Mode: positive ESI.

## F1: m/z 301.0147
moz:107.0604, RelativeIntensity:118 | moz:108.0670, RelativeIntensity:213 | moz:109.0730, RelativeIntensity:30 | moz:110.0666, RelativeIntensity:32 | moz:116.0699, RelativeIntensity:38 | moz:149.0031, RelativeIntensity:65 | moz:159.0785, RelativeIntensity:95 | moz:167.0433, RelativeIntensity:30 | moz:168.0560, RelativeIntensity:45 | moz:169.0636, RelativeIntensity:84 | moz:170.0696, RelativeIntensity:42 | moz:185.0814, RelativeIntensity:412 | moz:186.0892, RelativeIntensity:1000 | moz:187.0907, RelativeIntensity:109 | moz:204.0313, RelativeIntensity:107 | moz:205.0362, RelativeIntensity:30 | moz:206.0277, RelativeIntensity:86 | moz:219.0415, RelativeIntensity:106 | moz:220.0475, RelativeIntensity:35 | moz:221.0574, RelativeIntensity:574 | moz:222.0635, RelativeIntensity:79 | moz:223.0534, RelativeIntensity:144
Ranked ion formulas (unconfirmed): C10H10ClN4O3S+ 0.16. Mass differences fit SO3 to 221.0574. Retention 0.7 min.

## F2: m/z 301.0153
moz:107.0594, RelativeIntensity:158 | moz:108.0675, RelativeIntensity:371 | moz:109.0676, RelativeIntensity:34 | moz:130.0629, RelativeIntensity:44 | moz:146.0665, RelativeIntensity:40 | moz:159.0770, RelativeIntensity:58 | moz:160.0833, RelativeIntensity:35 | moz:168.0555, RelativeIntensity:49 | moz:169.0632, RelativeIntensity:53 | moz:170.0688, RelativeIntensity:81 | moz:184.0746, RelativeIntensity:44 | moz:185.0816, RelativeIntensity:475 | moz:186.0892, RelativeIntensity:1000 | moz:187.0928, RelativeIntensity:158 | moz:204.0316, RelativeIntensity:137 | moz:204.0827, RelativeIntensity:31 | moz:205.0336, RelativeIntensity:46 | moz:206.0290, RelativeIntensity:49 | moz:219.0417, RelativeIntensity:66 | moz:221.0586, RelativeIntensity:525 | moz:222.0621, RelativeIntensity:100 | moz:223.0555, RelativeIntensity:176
Ranked ion formulas (unconfirmed): C10H10ClN4O3S+ 0.10. Mass differences fit SO3 to 221.0586. Retention 0.8 min.

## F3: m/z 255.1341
moz:119.0736, RelativeIntensity:72 | moz:119.0883, RelativeIntensity:70 | moz:120.0792, RelativeIntensity:75, ann:C8H10N+ (C4H9NO4 lost) | moz:122.0573, RelativeIntensity:131 | moz:132.0804, RelativeIntensity:127, ann:C9H10N+ (C3H9NO4 lost) | moz:133.0882, RelativeIntensity:129, ann:C9H11N+• | moz:134.0954, RelativeIntensity:134, ann:C9H12N+ (C3H7NO4 lost) | moz:143.0719, RelativeIntensity:103, ann:C10H9N+• | moz:146.0987, RelativeIntensity:74 | moz:148.0754, RelativeIntensity:80, ann:C9H10NO+ (C3H9NO3 lost) | moz:148.1118, RelativeIntensity:1000, ann:C10H14N+ (C2H5NO4 lost) | moz:149.1146, RelativeIntensity:146 | moz:156.0844, RelativeIntensity:75 | moz:158.0948, RelativeIntensity:191, ann:C11H12N+ (CH7NO4 lost) | moz:159.1022, RelativeIntensity:85, ann:C8H15O3+ (C4H4N2O lost) | moz:164.1061, RelativeIntensity:107, ann:C10H14NO+ (C2H5NO3 lost) | moz:166.0862, RelativeIntensity:69, ann:C9H12NO2+ (C3H7NO2 lost) | moz:167.0854, RelativeIntensity:101 | moz:175.1214, RelativeIntensity:471, ann:C11H15N2+ (CH4O4 lost) | moz:191.1187, RelativeIntensity:75, ann:C11H15N2O+ (CH2O2 + H2O lost) | moz:192.0947, RelativeIntensity:116 | moz:227.1355, RelativeIntensity:67
Ion formula probably C12H19N2O4+. Retention 0.8 min.
Ranked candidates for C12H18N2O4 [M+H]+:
  pyrraline, NC(CCCCn1c(C=O)ccc1CO)C(=O)O, p=0.24
  other, p=0.76

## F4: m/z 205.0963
moz:115.0530, RelativeIntensity:263, ann:C9H7+ (C2H6N2O2 lost) | moz:116.0592, RelativeIntensity:100 | moz:117.0644, RelativeIntensity:174, ann:C4H9N2O2+ (C7H4 lost) | moz:118.0641, RelativeIntensity:1000, ann:C8H8N+ (C3H5NO2 lost) | moz:119.0706, RelativeIntensity:124 | moz:128.0492, RelativeIntensity:111, ann:C9H6N+ (C2H7NO2 lost) | moz:130.0633, RelativeIntensity:229 | moz:131.0677, RelativeIntensity:152 | moz:132.0793, RelativeIntensity:302, ann:C9H10N+ (C2H3NO2 lost) | moz:133.0824, RelativeIntensity:126 | moz:142.0634, RelativeIntensity:221 | moz:143.0711, RelativeIntensity:831 | moz:144.0793, RelativeIntensity:755, ann:C10H10N+ (CH3NO2 lost) | moz:145.0841, RelativeIntensity:163 | moz:146.0596, RelativeIntensity:957, ann:C9H8NO+ (C2H5NO lost) | moz:147.0641, RelativeIntensity:200 | moz:159.0915, RelativeIntensity:182, ann:C10H11N2+ (CH2O2 lost) | moz:160.0405, RelativeIntensity:136 | moz:160.0772, RelativeIntensity:101 | moz:170.0583, RelativeIntensity:389, ann:C11H8NO+ (H2O + NH3 lost) | moz:178.0486, RelativeIntensity:248 | moz:188.0685, RelativeIntensity:285
[M+H]+ of C11H12N2O2; best candidate, uncertain: Tryptophan, NC(Cc1c[nH]c2ccccc12)C(=O)O. Class: Indoles and derivatives. Retention 0.9 min.
Ranked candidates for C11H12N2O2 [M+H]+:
  Tryptophan, NC(Cc1c[nH]c2ccccc12)C(=O)O, p=0.69
  other, p=0.31

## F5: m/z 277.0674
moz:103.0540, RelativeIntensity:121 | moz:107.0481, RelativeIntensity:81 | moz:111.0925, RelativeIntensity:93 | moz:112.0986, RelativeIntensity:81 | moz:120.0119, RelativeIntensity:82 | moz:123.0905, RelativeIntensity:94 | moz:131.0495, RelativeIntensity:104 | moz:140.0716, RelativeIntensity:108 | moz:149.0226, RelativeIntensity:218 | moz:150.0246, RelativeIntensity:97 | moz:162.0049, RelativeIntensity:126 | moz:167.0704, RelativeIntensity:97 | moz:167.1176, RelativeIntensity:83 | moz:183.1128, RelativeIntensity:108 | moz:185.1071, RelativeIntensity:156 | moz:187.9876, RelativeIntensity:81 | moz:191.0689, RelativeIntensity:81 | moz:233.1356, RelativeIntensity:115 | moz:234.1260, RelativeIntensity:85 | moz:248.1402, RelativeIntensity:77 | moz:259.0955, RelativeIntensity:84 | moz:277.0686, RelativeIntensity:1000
Fragments with one fitting formula: 103.0540 C8H7+. Retention 0.9 min.

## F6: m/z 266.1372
moz:110.0806, RelativeIntensity:102 | moz:114.0932, RelativeIntensity:210 | moz:120.0786, RelativeIntensity:102 | moz:133.0466, RelativeIntensity:104 | moz:136.0692, RelativeIntensity:97 | moz:145.0309, RelativeIntensity:158 | moz:146.0243, RelativeIntensity:104 | moz:149.1330, RelativeIntensity:104, ann:C11H17+ (C3H3NO4 lost) | moz:150.0544, RelativeIntensity:122, ann:C8H8NO2+ (C6H12O2 lost) | moz:152.0105, RelativeIntensity:125, ann:C7H4O4+• | moz:157.9898, RelativeIntensity:103 | moz:163.0385, RelativeIntensity:1000, ann:C9H7O3+ (C5H13NO lost) | moz:163.0719, RelativeIntensity:102 | moz:164.0389, RelativeIntensity:178 | moz:165.0910, RelativeIntensity:106, ann:C10H13O2+ (C4H7NO2 lost) | moz:166.0604, RelativeIntensity:102 | moz:170.0286, RelativeIntensity:97 | moz:176.0676, RelativeIntensity:103 | moz:198.9715, RelativeIntensity:121 | moz:207.0643, RelativeIntensity:943, ann:C11H11O4+ (C3H9N lost) | moz:207.1044, RelativeIntensity:109 | moz:224.1811, RelativeIntensity:116
Ion formula probably C14H20NO4+. Retention 1.3 min.

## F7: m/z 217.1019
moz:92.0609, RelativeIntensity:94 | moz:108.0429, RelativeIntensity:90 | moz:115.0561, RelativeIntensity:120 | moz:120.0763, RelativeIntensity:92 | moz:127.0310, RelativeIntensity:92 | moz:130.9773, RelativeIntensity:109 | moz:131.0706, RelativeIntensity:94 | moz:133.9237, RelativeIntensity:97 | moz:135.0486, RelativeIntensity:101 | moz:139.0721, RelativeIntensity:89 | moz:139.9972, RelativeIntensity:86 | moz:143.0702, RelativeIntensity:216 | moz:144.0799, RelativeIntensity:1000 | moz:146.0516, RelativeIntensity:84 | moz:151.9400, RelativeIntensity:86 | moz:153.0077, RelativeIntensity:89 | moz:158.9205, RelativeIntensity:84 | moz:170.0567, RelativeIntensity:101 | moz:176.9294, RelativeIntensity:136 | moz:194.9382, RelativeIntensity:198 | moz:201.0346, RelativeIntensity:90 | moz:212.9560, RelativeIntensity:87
No confident match or formula. Retention 1.8 min.

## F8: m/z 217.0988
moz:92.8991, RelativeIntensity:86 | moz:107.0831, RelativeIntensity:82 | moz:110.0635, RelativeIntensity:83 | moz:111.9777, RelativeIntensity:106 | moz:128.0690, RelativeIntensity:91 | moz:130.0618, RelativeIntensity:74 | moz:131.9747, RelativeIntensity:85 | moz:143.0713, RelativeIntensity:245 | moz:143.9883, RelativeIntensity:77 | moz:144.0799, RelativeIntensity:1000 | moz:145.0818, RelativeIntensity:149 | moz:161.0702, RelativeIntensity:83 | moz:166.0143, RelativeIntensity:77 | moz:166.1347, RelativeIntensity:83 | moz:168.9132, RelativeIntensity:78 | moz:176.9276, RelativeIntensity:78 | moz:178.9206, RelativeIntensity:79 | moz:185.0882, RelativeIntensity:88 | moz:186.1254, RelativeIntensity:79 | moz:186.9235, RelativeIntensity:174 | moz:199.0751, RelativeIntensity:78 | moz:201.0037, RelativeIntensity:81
No confident match or formula. Retention 1.9 min.

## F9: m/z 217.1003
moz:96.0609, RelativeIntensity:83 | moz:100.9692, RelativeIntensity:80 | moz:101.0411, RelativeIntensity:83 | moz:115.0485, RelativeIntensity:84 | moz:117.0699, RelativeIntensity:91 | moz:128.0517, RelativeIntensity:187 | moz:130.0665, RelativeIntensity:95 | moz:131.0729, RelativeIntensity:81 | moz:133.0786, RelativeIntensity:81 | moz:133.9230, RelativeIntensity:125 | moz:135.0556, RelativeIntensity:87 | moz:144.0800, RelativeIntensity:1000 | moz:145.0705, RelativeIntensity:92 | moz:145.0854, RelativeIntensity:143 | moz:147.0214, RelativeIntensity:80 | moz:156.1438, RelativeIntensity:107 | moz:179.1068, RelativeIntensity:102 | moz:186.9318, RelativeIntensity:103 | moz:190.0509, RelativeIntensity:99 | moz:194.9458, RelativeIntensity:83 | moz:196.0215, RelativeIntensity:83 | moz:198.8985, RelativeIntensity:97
Fragments with one fitting formula: 117.0699 C9H9+. Retention 2.0 min.

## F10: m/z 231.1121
moz:117.0608, RelativeIntensity:55 | moz:118.0627, RelativeIntensity:139 | moz:129.0681, RelativeIntensity:67 | moz:130.0650, RelativeIntensity:236, ann:C9H8N+ indolylmethyl (quinolinium) | moz:131.0838, RelativeIntensity:69, ann:C10H11+ (C3H4N2O2 lost) | moz:132.0804, RelativeIntensity:81, ann:C9H10N+ (C4H5NO2 lost) | moz:141.0713, RelativeIntensity:54 | moz:142.0647, RelativeIntensity:107, ann:C10H8N+ (C3H7NO2 lost) | moz:143.0738, RelativeIntensity:732 | moz:144.0797, RelativeIntensity:163 | moz:146.0577, RelativeIntensity:133 | moz:154.0640, RelativeIntensity:114, ann:C11H8N+ (C2H7NO2 lost) | moz:155.0670, RelativeIntensity:73 | moz:156.0798, RelativeIntensity:171, ann:C11H10N+ (C2H5NO2 lost) | moz:157.0870, RelativeIntensity:72 | moz:158.0961, RelativeIntensity:1000, ann:C11H12N+ (C2H3NO2 lost) | moz:159.0996, RelativeIntensity:160 | moz:168.0804, RelativeIntensity:399, ann:C12H10N+ (CH5NO2 lost) | moz:169.0863, RelativeIntensity:98 | moz:185.1084, RelativeIntensity:57 | moz:188.0709, RelativeIntensity:62, ann:C11H10NO2+ (C2H5N lost) | moz:214.0845, RelativeIntensity:75, ann:C13H12NO2+ (NH3 lost)
[M+H]+ of C13H14N2O2, probably Tetrahydroharman-3-carboxylic acid, CC1NC(C(=O)O)Cc2c1[nH]c1ccccc21. Class: Harmala alkaloids. Retention 2.1 min.
Ranked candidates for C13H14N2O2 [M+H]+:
  Tetrahydroharman-3-carboxylic acid, CC1NC(C(=O)O)Cc2c1[nH]c1ccccc21, p=0.72
  CC1c2c([nH]c3ccccc23)CNC1C(=O)O, p=0.04
  other, p=0.24

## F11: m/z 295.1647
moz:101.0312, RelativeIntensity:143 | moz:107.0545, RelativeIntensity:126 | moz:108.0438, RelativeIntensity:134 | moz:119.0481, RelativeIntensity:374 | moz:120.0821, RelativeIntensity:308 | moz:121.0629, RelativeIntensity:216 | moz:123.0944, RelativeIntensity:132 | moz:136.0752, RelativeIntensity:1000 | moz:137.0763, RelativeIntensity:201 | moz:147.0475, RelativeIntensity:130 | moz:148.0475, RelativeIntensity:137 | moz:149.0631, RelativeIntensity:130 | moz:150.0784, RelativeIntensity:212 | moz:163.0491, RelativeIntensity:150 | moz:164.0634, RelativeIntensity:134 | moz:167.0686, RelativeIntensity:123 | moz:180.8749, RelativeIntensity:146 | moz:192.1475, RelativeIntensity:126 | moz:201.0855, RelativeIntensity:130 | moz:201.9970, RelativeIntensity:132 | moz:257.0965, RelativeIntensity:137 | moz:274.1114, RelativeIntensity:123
Likely formula C15H22N2O4 ([M+H]+, ion C15H23N2O4+). Retention 2.4 min.

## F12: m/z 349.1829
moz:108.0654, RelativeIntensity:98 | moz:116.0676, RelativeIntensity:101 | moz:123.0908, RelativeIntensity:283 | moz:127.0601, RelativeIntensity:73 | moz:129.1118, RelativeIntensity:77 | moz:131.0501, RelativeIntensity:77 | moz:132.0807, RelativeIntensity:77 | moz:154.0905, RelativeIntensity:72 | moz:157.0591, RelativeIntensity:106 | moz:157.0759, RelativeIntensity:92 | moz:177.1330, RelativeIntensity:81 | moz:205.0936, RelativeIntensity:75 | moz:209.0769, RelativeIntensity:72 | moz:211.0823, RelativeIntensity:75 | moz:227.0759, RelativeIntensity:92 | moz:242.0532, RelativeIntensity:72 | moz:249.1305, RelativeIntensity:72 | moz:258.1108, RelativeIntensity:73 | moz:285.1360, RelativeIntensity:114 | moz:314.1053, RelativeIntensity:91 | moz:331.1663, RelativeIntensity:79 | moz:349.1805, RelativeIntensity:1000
Fragments with one fitting formula: 132.0807 C9H10N+, 123.0908 C7H11N2+, 108.0654 C3H10NO3+. Retention 2.7 min.

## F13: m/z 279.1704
moz:100.9951, RelativeIntensity:53 | moz:103.0542, RelativeIntensity:351, ann:C8H7+ (C7H16N2O3 lost) | moz:106.0672, RelativeIntensity:53 | moz:109.0771, RelativeIntensity:66 | moz:120.0803, RelativeIntensity:1000, ann:C8H10N+ (C7H13NO3 lost) | moz:121.0829, RelativeIntensity:111 | moz:122.0972, RelativeIntensity:55, ann:C8H12N+ (C7H11NO3 lost) | moz:123.0876, RelativeIntensity:52 | moz:129.0733, RelativeIntensity:65 | moz:133.0504, RelativeIntensity:61 | moz:149.0219, RelativeIntensity:302, ann:C8H5O3+ (C7H18N2 lost) | moz:158.0195, RelativeIntensity:60 | moz:164.0759, RelativeIntensity:55 | moz:166.0525, RelativeIntensity:74 | moz:171.1109, RelativeIntensity:57 | moz:178.9816, RelativeIntensity:103 | moz:186.1051, RelativeIntensity:62 | moz:190.9670, RelativeIntensity:67 | moz:200.1447, RelativeIntensity:55 | moz:205.0964, RelativeIntensity:88, ann:C11H13N2O2+ (C4H10O lost) | moz:234.1297, RelativeIntensity:105 | moz:273.0589, RelativeIntensity:55
[M+H]+ of C15H22N2O3; a weak lead is Phenylalanylisoleucine, CCC(C)C(NC(=O)C(N)Cc1ccccc1)C(=O)O or something close to it. Class: Carboxylic acids and derivatives. Retention 3.0 min.

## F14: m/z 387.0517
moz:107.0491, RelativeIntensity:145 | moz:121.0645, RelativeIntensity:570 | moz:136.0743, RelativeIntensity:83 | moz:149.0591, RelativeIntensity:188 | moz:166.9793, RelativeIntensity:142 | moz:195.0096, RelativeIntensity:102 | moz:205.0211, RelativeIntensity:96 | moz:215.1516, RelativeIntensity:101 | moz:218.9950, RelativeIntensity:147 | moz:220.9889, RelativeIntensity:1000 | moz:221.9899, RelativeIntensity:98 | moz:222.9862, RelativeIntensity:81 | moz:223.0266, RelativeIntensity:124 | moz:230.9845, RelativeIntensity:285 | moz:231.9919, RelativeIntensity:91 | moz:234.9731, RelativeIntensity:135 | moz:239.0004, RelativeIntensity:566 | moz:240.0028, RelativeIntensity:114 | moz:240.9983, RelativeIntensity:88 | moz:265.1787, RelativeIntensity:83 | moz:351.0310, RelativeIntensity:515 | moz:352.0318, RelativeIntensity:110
Ranked ion formulas (unconfirmed): C11H19N2O9S2+ 0.26. Mass differences fit 2 H2O to 351.0310. Retention 3.4 min.

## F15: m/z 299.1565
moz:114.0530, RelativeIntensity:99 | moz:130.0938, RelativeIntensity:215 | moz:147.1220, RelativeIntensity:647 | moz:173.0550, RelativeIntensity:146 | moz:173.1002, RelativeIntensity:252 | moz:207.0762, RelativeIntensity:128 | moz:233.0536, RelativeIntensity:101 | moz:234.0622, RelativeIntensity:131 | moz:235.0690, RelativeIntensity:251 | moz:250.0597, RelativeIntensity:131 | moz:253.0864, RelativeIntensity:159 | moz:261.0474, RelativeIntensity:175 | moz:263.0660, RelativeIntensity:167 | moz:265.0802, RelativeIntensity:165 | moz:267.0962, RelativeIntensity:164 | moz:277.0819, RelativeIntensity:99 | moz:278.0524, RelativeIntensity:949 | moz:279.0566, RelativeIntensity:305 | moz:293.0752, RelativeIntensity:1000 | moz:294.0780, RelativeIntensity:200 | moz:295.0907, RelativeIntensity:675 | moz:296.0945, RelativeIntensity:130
No confident match or formula. Retention 3.5 min.

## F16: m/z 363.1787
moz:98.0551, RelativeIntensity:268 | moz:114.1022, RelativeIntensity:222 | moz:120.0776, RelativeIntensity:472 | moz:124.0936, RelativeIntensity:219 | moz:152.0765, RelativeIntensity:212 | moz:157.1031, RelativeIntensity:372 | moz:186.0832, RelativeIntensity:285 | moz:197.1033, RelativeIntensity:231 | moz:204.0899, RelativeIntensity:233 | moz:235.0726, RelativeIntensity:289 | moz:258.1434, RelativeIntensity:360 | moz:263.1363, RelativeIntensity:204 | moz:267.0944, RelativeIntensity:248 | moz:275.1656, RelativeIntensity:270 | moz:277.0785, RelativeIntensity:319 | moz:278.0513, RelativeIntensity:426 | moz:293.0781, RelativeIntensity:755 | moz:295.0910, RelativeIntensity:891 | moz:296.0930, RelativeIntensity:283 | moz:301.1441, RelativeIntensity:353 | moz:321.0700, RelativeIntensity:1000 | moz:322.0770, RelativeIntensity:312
Ion formula probably C20H27O6+. Some main peaks are unassigned, so the spectrum may be mixed. Retention 3.5 min.

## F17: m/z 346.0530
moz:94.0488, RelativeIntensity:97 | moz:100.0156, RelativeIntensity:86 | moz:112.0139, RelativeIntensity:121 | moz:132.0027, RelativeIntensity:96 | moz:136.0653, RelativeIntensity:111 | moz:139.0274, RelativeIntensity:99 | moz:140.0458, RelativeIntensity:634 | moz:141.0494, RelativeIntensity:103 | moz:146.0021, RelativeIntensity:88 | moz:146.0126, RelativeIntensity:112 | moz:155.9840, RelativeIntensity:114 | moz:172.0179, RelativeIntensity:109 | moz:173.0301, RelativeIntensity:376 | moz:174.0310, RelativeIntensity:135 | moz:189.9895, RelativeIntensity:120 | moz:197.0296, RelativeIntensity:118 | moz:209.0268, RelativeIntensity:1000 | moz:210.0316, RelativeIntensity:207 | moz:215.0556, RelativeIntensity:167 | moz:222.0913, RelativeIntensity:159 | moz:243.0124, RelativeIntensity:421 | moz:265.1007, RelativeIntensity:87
Not annotated. Retention 3.7 min.

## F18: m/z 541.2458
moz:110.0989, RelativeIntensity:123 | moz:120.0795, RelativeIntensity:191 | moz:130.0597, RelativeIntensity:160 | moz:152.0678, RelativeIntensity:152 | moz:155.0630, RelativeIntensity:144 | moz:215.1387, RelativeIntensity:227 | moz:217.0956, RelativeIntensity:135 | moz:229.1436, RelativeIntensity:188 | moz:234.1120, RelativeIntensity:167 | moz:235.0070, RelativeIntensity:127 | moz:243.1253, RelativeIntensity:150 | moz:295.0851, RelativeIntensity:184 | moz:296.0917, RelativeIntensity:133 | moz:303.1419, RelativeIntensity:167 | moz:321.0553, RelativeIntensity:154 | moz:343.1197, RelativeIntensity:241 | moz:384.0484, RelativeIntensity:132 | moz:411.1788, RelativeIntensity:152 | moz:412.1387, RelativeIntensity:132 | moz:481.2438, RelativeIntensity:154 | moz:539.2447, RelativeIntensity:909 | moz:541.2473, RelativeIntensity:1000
Unknown. Retention 3.8 min.

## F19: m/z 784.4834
moz:117.0920, RelativeIntensity:51 | moz:131.0686, RelativeIntensity:157, ann:C6H11O3+ | moz:133.0843, RelativeIntensity:1000, ann:C6H13O3+ (piece *CCOCCOCCO) | moz:134.0871, RelativeIntensity:78 | moz:161.1161, RelativeIntensity:55, ann:C8H17O3+ | moz:166.0842, RelativeIntensity:49 | moz:175.0922, RelativeIntensity:123 | moz:177.1096, RelativeIntensity:583 | moz:178.1120, RelativeIntensity:52 | moz:203.1275, RelativeIntensity:55, ann:C10H19O4+ | moz:219.1173, RelativeIntensity:58, ann:C17H15+ | moz:221.1354, RelativeIntensity:175 | moz:265.1635, RelativeIntensity:109, ann:C12H25O6+ (piece *CCOCCOCCOCCOCCOCCO) | moz:309.1874, RelativeIntensity:61, ann:C14H29O7+ (piece *CCOCCOCCOCCOCCOCCOCCO) | moz:353.2089, RelativeIntensity:110, ann:C23H29O3+ | moz:371.2121, RelativeIntensity:49 | moz:397.2473, RelativeIntensity:61 | moz:441.2602, RelativeIntensity:59 | moz:485.2818, RelativeIntensity:44 | moz:767.4543, RelativeIntensity:243 | moz:768.4564, RelativeIntensity:67 | moz:784.4833, RelativeIntensity:262, ann:precursor
[M+NH4]+ of C34H70O18, probably HO-PEG17-OH, OCCOCCOCCOCCOCCOCCOCCOCCOCCOCCOCCOCCOCCOCCOCCOCCOCCO. Class: Organooxygen compounds. Retention 4.5 min.
Ranked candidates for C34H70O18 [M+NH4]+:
  HO-PEG17-OH, OCCOCCOCCOCCOCCOCCOCCOCCOCCOCCOCCOCCOCCOCCOCCOCCOCCO, p=0.74
  other, p=0.26

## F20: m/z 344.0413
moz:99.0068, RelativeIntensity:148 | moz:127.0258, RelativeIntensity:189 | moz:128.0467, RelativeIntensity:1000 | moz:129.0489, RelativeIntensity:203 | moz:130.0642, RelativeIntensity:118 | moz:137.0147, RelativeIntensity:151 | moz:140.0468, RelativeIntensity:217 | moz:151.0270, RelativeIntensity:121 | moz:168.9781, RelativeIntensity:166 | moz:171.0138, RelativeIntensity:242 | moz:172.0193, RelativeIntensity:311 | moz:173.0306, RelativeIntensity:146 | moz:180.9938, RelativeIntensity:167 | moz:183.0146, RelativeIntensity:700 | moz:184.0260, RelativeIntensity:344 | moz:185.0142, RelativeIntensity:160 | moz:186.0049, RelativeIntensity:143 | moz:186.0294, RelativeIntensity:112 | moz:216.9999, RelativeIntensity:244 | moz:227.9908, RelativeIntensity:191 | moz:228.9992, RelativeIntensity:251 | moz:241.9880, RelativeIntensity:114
Ranked ion formulas (unconfirmed): C13H14NO8S+ 0.23. Fragments with one fitting formula: 130.0642 C9H8N+. Retention 4.7 min.

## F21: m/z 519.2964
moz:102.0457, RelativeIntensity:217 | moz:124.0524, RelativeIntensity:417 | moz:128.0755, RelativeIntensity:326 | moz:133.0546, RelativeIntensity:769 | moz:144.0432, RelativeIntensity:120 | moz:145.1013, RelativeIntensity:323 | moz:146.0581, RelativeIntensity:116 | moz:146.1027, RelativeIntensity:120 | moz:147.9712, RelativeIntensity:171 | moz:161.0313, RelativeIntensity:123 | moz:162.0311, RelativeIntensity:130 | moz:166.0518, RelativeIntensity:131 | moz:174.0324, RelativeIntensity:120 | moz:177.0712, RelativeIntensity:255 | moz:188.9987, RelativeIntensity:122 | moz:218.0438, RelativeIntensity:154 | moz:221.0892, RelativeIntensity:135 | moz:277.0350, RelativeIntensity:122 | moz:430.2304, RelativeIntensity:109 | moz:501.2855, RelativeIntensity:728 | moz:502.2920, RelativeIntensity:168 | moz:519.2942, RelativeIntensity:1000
Mass differences fit H2O to 501.2855. Fragments with one fitting formula: 145.1013 C11H13+. Retention 6.9 min.

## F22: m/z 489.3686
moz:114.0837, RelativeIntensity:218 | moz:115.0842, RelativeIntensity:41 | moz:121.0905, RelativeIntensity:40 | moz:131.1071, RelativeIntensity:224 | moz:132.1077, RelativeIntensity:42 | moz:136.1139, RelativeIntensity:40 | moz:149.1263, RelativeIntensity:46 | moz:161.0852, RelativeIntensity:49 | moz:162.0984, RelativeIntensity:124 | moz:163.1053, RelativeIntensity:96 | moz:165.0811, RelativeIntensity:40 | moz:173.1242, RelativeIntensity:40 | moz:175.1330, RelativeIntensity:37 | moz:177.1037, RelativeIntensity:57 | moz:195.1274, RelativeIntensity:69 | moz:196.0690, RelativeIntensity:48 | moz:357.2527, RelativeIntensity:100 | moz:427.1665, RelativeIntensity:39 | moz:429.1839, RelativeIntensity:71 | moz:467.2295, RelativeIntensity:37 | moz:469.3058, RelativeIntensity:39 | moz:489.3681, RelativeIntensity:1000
Fragments with one fitting formula: 131.1071 C7H15O2+. Retention 7.3 min.

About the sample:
Sample origin: Homo sapiens
Mass spectrometer: maXis
Preparation in this study: C18 reversed-phase LC-MS/MS, positive polarity, maXis instrument.
This injection: method: C18 LC-MS/MS, positive mode, maXis; material: stool; clinical group: inflammatory bowel disease
Dataset: IBD Biobank Stool Samples - C18-LC-MS/MS Positive Polarity
